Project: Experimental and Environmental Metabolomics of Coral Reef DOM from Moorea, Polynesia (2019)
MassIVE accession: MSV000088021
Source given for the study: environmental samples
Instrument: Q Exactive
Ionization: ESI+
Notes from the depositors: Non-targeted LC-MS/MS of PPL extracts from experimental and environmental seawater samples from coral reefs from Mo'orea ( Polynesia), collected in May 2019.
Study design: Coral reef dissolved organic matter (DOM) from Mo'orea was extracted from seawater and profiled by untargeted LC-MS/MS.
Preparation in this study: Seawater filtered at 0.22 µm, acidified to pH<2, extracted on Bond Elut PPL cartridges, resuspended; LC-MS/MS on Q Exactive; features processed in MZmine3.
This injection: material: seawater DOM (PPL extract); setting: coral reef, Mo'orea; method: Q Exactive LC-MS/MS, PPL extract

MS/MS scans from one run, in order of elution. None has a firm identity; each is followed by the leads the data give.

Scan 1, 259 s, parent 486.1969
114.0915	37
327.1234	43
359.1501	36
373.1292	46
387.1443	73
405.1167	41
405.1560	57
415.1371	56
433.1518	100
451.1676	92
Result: Ion formula C22H32NO11+; adduct and structure open. Confidence 1.00.
Peaks:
405.1560 C21H25O8+ loss of CH7NO3
387.1443 C21H23O7+ loss of CH9NO4
373.1292 C20H21O7+
359.1501 C20H23O6+
327.1234 C19H19O5+

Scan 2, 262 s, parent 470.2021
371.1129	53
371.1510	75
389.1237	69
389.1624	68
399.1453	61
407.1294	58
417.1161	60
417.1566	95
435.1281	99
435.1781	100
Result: Ion formula C22H32NO10+; adduct and structure open.

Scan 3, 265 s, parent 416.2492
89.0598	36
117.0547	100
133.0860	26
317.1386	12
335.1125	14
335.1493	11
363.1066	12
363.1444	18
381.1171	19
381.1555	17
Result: [M+NH4]+ of C17H34O10; a weak lead is COC(=O)COCCOCCOCCOCCOCCOCCOCCO or something close to it. Class: Carboxylic acids and derivatives. Confidence 0.52.
Structure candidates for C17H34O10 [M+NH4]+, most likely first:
COC(=O)COCCOCCOCCOCCOCCOCCOCCO, p=0.38
not listed, p=0.62
Peaks:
133.0860 C6H13O3+
117.0547 C5H9O3+
89.0598 C4H9O2+

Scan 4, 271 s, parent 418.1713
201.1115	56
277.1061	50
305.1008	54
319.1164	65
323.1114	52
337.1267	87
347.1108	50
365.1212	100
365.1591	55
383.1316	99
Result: Ion formula C18H28NO10+; adduct and structure open. This scan alone may not settle the call.

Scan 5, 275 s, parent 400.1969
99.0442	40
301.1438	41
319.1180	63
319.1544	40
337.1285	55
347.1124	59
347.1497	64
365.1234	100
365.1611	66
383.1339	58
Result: Ion C19H30NO8+, likely [M+NH4]+ of C19H26O8; structure open. Confidence 0.95.
Peaks:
365.1611 C19H25O7+ loss of H2O + NH3
347.1497 C19H23O6+ loss of 2 H2O + NH3
337.1285 C17H21O7+ loss of C2H9NO
319.1544 C18H23O5+ loss of CH7NO3
319.1180 C17H19O6+ loss of C2H11NO2
301.1438 C18H21O4+ loss of CH9NO4
99.0442 C5H7O2+

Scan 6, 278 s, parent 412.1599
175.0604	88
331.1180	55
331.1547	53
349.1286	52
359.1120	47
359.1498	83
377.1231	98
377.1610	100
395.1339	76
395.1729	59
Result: Ion C19H26NO9+, likely [M+NH4]+ of C19H22O9; structure open. Confidence 0.90.
Peaks:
395.1339 C19H23O9+ loss of NH3
377.1231 C19H21O8+ loss of H2O + NH3
359.1120 C19H19O7+ loss of 2 H2O + NH3
349.1286 C18H21O7+ loss of CH5NO2
331.1180 C18H19O6+ loss of CH7NO3
175.0604 C7H11O5+

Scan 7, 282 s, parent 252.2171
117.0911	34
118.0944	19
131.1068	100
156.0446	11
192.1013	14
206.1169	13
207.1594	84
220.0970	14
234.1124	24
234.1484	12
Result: Ion C12H30NO4+, likely [M+NH4]+ of C12H26O4; structure open. Class: Organooxygen compounds. Confidence 0.89.
Peaks:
207.1594 C10H23O4+ loss of C2H7N
131.1068 C7H15O2+
117.0911 C6H13O2+

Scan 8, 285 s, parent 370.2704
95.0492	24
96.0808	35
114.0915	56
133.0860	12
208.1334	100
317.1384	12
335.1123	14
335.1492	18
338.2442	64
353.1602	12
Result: Ion C19H36N3O4+, likely [M+H]+ of C19H35N3O4; structure open. Confidence 0.87.
Peaks:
338.2442 C18H32N3O3+ loss of CH4O
208.1334 C12H18NO2+
114.0915 C6H12NO+
96.0808 C6H10N+
95.0492 C6H7O+

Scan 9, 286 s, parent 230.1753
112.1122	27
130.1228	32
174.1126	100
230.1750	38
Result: Likely Icaridin, CCC(C)OC(=O)N1CCCCC1CCO (C12H23NO3, [M+H]+). Class: Piperidines. Confidence 0.81.
Structure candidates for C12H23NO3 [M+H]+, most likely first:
Icaridin, CCC(C)OC(=O)N1CCCCC1CCO, p=0.81
not listed, p=0.19
Peaks:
230.1750 precursor
174.1126 C8H16NO3+ (*OC(=O)N1CCCCC1CCO)
130.1228 C7H16NO+ (*N1CCCCC1CCO)
112.1122 C7H14N+

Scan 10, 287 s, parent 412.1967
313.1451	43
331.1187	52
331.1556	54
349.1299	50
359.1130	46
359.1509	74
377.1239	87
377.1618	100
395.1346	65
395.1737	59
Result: Ion C20H30NO8+, likely [M+NH4]+ of C20H26O8; structure open.

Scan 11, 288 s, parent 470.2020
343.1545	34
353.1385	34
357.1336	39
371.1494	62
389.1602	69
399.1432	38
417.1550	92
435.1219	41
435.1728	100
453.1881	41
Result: Ion C22H32NO10+, likely [M+NH4]+ of C22H28O10; structure open. Confidence 0.94.
Peaks:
417.1550 C22H25O8+ loss of 2 H2O + NH3
399.1432 C22H23O7+ loss of H9NO3
389.1602 C21H25O7+ loss of CH7NO3
371.1494 C21H23O6+ loss of CH9NO4
357.1336 C20H21O6+
353.1385 C21H21O5+
343.1545 C20H23O5+

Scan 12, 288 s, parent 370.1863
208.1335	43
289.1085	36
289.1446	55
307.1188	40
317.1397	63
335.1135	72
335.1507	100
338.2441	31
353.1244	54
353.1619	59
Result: Ion formula C18H28NO7+; adduct and structure open. Confidence 1.00.
Peaks:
317.1397 C18H21O5+ loss of 2 H2O + NH3
307.1188 C16H19O6+ loss of C2H9NO
289.1446 C17H21O4+ loss of CH7NO3
208.1335 C12H18NO2+

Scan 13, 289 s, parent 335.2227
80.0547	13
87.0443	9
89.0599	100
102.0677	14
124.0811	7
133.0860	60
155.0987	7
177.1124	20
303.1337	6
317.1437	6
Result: Ion C20H31O4+, likely [M+H]+ of C20H30O4; structure open. Confidence 0.76.
Structure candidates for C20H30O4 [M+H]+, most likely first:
Prostaglandin J2, CCCCCC(O)C=CC1C(=O)C=CC1CC=CCCCC(=O)O, p=0.27
not listed, p=0.73
Peaks:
87.0443 C4H7O2+

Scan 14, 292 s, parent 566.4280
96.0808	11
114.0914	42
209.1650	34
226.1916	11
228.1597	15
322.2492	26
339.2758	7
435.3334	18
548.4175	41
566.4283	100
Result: [M+H]+ of C30H55N5O5; best candidate, uncertain: O=C1CCCCCNC(=O)CCCCCNC(=O)CCCCCNC(=O)CCCCCNC(=O)CCCCCN1. Confidence 0.58.
Structure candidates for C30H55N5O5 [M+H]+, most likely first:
O=C1CCCCCNC(=O)CCCCCNC(=O)CCCCCNC(=O)CCCCCNC(=O)CCCCCN1, p=0.58
not listed, p=0.42
Peaks:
566.4283 precursor
548.4175 C30H54N5O4+ loss of H2O
435.3334 C24H43N4O3+
339.2758 C18H35N4O2+
322.2492 C18H32N3O2+
228.1597 C12H22NO3+
226.1916 C12H24N3O+
209.1650 C12H21N2O+
114.0914 C6H12NO+
96.0808 C6H10N+

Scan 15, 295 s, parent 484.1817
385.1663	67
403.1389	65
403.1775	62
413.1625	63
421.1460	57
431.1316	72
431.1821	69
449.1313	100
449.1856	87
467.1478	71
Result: Ion C22H30NO11+, likely [M+NH4]+ of C22H26O11; structure open. Confidence 0.95.
Peaks:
403.1389 C21H23O8+ loss of CH7NO3

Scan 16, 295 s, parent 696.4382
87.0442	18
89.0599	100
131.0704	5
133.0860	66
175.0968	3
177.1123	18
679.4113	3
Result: Likely HO-PEG15-OH, OCCOCCOCCOCCOCCOCCOCCOCCOCCOCCOCCOCCOCCOCCOCCO (C30H62O16, [M+NH4]+). Class: Organooxygen compounds. Confidence 0.89.
Structure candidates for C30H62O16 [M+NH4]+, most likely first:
HO-PEG15-OH, OCCOCCOCCOCCOCCOCCOCCOCCOCCOCCOCCOCCOCCOCCOCCO, p=0.89
not listed, p=0.11
Peaks:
177.1123 C8H17O4+ (*CCOCCOCCOCCO)
133.0860 C6H13O3+ (*CCOCCOCCO)
131.0704 C6H11O3+
89.0599 C4H9O2+ (*CCOCCO)
87.0442 C4H7O2+

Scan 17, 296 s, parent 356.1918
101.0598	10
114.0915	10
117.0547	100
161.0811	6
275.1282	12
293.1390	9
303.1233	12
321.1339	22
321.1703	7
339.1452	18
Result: [M+NH4]+ of C14H26O9; a weak lead is COC(=O)COCCOCCOCCOCCOCC(=O)OC or something close to it. Confidence 0.51.
Structure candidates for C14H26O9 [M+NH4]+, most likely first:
COC(=O)COCCOCCOCCOCCOCC(=O)OC, p=0.08
O=C(O)CCOCCOCCOCCOCCOCCC(=O)O, p=0.05
not listed, p=0.87
Peaks:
161.0811 C7H13O4+
117.0547 C5H9O3+
101.0598 C5H9O2+

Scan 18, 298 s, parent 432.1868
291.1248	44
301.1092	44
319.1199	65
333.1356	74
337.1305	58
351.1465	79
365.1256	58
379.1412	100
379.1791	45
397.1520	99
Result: Ion formula C19H30NO10+; adduct and structure open. Another ion of the same compound would help confirm this.

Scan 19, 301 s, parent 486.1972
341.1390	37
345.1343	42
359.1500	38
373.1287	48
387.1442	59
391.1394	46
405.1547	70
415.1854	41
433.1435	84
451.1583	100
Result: Ion formula C22H32NO11+; adduct and structure open. Confidence 1.00.
Peaks:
415.1854 C19H29NO9+•
405.1547 C21H25O8+ loss of CH7NO3
391.1394 C20H23O8+ loss of C2H9NO3
387.1442 C21H23O7+ loss of CH9NO4
373.1287 C20H21O7+
359.1500 C20H23O6+
345.1343 C19H21O6+
341.1390 C20H21O5+

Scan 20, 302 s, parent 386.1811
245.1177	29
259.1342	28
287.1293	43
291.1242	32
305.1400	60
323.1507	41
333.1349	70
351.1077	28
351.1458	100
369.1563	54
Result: Ion C18H28NO8+, likely [M+NH4]+ of C18H24O8; structure open.

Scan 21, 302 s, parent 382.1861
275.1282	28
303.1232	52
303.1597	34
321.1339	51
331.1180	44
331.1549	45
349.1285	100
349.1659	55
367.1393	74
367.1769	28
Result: Best ion formula, uncertain: C19H28NO7+. Confidence 0.85.
Peaks:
321.1339 C17H21O6+ loss of C2H7NO
303.1597 C18H23O4+ loss of CH5NO3
303.1232 C17H19O5+ loss of C2H9NO2
275.1282 C16H19O4+

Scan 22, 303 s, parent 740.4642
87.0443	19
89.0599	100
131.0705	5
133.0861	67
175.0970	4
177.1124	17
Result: Likely HO-PEG16-OH, OCCOCCOCCOCCOCCOCCOCCOCCOCCOCCOCCOCCOCCOCCOCCOCCO (C32H66O17, [M+NH4]+). Class: Organooxygen compounds. Confidence 0.84.
Structure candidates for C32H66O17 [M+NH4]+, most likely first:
HO-PEG16-OH, OCCOCCOCCOCCOCCOCCOCCOCCOCCOCCOCCOCCOCCOCCOCCOCCO, p=0.84
not listed, p=0.16
Peaks:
177.1124 C8H17O4+ (*CCOCCOCCOCCO)
133.0861 C6H13O3+ (*CCOCCOCCO)
131.0705 C6H11O3+
89.0599 C4H9O2+ (*CCOCCO)
87.0443 C4H7O2+

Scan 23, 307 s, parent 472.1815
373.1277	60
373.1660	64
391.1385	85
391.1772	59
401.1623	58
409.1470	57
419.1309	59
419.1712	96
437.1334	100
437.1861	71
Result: Ion C21H30NO11+, likely [M+NH4]+ of C21H26O11; structure open. Confidence 0.91.
Peaks:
391.1385 C20H23O8+ loss of CH7NO3
373.1277 C20H21O7+ loss of CH9NO4

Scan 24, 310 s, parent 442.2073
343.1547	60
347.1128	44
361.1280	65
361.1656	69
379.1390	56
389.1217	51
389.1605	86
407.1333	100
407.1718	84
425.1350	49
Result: Ion C21H32NO9+, likely [M+NH4]+ of C21H28O9; structure open. Confidence 0.98.
Peaks:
407.1718 C21H27O8+ loss of H2O + NH3
389.1605 C21H25O7+ loss of 2 H2O + NH3
379.1390 C19H23O8+ loss of C2H9NO
361.1656 C20H25O6+ loss of CH7NO3
361.1280 C19H21O7+ loss of C2H11NO2
347.1128 C18H19O7+ loss of C3H13NO2
343.1547 C20H23O5+ loss of CH9NO4

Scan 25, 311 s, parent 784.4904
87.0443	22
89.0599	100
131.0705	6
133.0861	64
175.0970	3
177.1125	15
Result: Likely HO-PEG17-OH, OCCOCCOCCOCCOCCOCCOCCOCCOCCOCCOCCOCCOCCOCCOCCOCCOCCO (C34H70O18, [M+NH4]+). Class: Organooxygen compounds. Confidence 0.87.
Structure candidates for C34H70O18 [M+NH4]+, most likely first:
HO-PEG17-OH, OCCOCCOCCOCCOCCOCCOCCOCCOCCOCCOCCOCCOCCOCCOCCOCCOCCO, p=0.87
not listed, p=0.13
Peaks:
177.1125 C8H17O4+ (*CCOCCOCCOCCO)
133.0861 C6H13O3+ (*CCOCCOCCO)
131.0705 C6H11O3+
89.0599 C4H9O2+ (*CCOCCO)
87.0443 C4H7O2+

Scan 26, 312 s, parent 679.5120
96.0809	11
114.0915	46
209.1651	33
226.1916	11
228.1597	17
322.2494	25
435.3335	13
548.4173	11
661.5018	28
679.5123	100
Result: Best ion formula, uncertain: C36H67N6O6+. This scan alone may not settle the call. Confidence 0.79.
Peaks:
679.5123 precursor
661.5018 C36H65N6O5+ loss of H2O
548.4173 C30H54N5O4+
435.3335 C24H43N4O3+
322.2494 C18H32N3O2+
228.1597 C12H22NO3+
226.1916 C12H24N3O+
209.1651 C12H21N2O+
114.0915 C6H12NO+
96.0809 C6H10N+

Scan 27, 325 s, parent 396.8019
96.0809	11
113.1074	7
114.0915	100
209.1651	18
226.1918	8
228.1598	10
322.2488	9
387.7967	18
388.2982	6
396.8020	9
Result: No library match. No formula scored well. Fragments with one fitting formula: 114.0915 C6H12NO+, 113.1074 C6H13N2+, 96.0809 C6H10N+.

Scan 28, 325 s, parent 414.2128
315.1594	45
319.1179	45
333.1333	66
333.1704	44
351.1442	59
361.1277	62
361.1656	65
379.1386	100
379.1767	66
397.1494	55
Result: Ion formula C20H32NO8+; adduct and structure open. Confidence 0.98.
Peaks:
379.1767 C20H27O7+ loss of H2O + NH3
361.1656 C20H25O6+ loss of 2 H2O + NH3
351.1442 C18H23O7+ loss of C2H9NO
333.1704 C19H25O5+ loss of CH7NO3
333.1333 C18H21O6+ loss of C2H11NO2
319.1179 C17H19O6+ loss of C3H13NO2
315.1594 C19H23O4+ loss of CH9NO4

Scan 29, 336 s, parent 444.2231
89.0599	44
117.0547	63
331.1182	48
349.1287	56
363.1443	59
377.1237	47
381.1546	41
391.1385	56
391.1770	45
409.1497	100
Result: Ion C21H34NO9+, likely [M+NH4]+ of C21H30O9; structure open. Confidence 0.90.
Peaks:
381.1546 C19H25O8+ loss of C2H9NO
363.1443 C19H23O7+ loss of C2H11NO2
349.1287 C18H21O7+ loss of C3H13NO2
331.1182 C18H19O6+
117.0547 C5H9O3+
89.0599 C4H9O2+

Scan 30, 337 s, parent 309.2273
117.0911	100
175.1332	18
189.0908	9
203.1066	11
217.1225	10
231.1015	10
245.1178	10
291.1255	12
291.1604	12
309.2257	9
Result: Ion C15H33O6+, likely [M+H]+ of C15H32O6; structure open. Confidence 0.74.
Structure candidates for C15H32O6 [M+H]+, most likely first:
PPG (5), CC(O)COC(C)COC(C)COC(C)COC(C)CO, p=0.31
CC(O)COC(C)COCC(C)OCC(C)OCC(C)O, p=0.08
CC(O)COCC(C)OC(C)COCC(C)OC(C)CO, p=0.07
not listed, p=0.54
Peaks:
309.2257 precursor
175.1332 C9H19O3+
117.0911 C6H13O2+
